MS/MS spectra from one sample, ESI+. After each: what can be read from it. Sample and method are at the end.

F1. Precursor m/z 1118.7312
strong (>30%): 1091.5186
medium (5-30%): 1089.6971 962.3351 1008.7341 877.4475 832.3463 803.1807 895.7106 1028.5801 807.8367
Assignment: Ion formula probably C60H96N9O11+. Another ion of the same compound would help confirm this. Much of the strong signal is not assigned to this ion. Retention time: 50.0 min. Energy setting: 35.

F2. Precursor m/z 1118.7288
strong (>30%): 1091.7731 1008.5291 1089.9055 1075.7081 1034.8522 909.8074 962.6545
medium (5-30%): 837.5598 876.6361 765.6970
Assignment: Ion formula probably C60H96N9O11+. Another ion of the same compound would help confirm this. Much of the strong signal is not assigned to this ion. Retention time: 49.9 min. Energy setting: 35.

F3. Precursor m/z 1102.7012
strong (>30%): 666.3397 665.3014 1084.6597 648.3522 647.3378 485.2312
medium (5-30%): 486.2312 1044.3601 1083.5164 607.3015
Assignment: Tentatively Aureobasidin A, CCC(C)C1NC(=O)C2CCCN2C(=O)C(Cc2ccccc2)N(C)C(=O)C(Cc2ccccc2)NC(=O)C(C(C)C)N(C)C(=O)C(C(C)CC)OC(=O)C(C(C)(C)O)N(C)C(=O)C(CC(C)C)NC(=O)C(C(C)C)N(C)C1=O or a related isomer (C60H92N8O11, [M+H]+). The selected precursor is its M+1 isotope peak. Estimated probability 0.52. Retention time: 49.8 min. Energy setting: 35.

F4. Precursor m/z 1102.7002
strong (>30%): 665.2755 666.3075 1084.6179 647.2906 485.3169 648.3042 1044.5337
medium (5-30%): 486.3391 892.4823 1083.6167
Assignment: Tentatively Aureobasidin A, CCC(C)C1NC(=O)C2CCCN2C(=O)C(Cc2ccccc2)N(C)C(=O)C(Cc2ccccc2)NC(=O)C(C(C)C)N(C)C(=O)C(C(C)CC)OC(=O)C(C(C)(C)O)N(C)C(=O)C(CC(C)C)NC(=O)C(C(C)C)N(C)C1=O or a related isomer (C60H92N8O11, [M+H]+). The selected precursor is its M+1 isotope peak. Estimated probability 0.52. Retention time: 49.9 min. Energy setting: 35.

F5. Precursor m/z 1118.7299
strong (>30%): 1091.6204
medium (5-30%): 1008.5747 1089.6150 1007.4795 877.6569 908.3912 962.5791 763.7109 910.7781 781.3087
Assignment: Ion formula probably C60H96N9O11+. Another ion of the same compound would help confirm this. Much of the strong signal is not assigned to this ion. Retention time: 49.9 min. Energy setting: 35.

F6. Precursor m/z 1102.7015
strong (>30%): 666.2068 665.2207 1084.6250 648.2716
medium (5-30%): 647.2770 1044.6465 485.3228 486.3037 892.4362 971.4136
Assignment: Tentatively Aureobasidin A, CCC(C)C1NC(=O)C2CCCN2C(=O)C(Cc2ccccc2)N(C)C(=O)C(Cc2ccccc2)NC(=O)C(C(C)C)N(C)C(=O)C(C(C)CC)OC(=O)C(C(C)(C)O)N(C)C(=O)C(CC(C)C)NC(=O)C(C(C)C)N(C)C1=O or a related isomer (C60H92N8O11, [M+H]+). The selected precursor is its M+1 isotope peak. Estimated probability 0.52. Retention time: 51.1 min. Energy setting: 35.

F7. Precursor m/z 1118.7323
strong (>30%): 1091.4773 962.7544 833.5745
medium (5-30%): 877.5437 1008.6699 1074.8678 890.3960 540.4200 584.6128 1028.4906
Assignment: Ion formula probably C60H96N9O11+. Another ion of the same compound would help confirm this. Much of the strong signal is not assigned to this ion. Retention time: 49.8 min. Energy setting: 35.

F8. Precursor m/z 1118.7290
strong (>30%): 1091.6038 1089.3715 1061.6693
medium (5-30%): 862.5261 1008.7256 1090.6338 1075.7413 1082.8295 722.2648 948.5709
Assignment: Ion formula probably C60H96N9O11+. Another ion of the same compound would help confirm this. Much of the strong signal is not assigned to this ion. Retention time: 51.2 min. Energy setting: 35.

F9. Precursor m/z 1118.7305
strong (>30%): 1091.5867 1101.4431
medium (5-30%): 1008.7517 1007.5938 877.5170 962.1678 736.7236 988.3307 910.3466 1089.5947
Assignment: Ion formula probably C60H96N9O11+. Another ion of the same compound would help confirm this. Much of the strong signal is not assigned to this ion. Retention time: 51.2 min. Energy setting: 35.

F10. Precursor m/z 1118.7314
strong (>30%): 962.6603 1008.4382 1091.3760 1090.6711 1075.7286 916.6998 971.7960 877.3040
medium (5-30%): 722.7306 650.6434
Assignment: Ion formula probably C60H96N9O11+. Another ion of the same compound would help confirm this. Much of the strong signal is not assigned to this ion. Retention time: 49.9 min. Energy setting: 35.

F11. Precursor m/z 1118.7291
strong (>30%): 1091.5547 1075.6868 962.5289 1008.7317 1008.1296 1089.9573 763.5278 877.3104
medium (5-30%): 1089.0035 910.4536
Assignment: Ion formula probably C60H96N9O11+. Another ion of the same compound would help confirm this. Much of the strong signal is not assigned to this ion. Retention time: 50.0 min. Energy setting: 35.

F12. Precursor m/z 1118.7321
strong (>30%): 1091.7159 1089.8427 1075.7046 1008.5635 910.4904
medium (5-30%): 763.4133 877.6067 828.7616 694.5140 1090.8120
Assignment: Ion formula probably C60H96N9O11+. Another ion of the same compound would help confirm this. Retention time: 51.2 min. Energy setting: 35.

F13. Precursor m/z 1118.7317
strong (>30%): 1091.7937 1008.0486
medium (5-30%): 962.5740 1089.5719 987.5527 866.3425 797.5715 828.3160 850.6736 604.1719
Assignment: Ion formula probably C60H96N9O11+. Another ion of the same compound would help confirm this. Much of the strong signal is not assigned to this ion. Retention time: 49.8 min. Energy setting: 35.

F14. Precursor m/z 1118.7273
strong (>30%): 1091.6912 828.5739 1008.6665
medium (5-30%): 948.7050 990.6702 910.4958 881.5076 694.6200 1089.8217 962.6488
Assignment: Ion formula probably C60H96N9O11+. Another ion of the same compound would help confirm this. Estimated probability 0.83. Retention time: 51.3 min. Energy setting: 35.
Assigned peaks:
- 910.4958 = C45H68N9O11+

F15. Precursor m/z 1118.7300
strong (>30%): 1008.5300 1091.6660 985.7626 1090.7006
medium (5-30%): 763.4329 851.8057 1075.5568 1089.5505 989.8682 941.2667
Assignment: Ion formula probably C60H96N9O11+. Another ion of the same compound would help confirm this. Much of the strong signal is not assigned to this ion. Retention time: 51.1 min. Energy setting: 35.

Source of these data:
Species named by the depositors: Brassica oleracea var. capitata
Mass spectrometer: LTQ-FT (Thermo Fisher Scientific)
Sample: cultivar: K7-705; tissue: leaf; organism: Brassica oleracea var. capitata
Study: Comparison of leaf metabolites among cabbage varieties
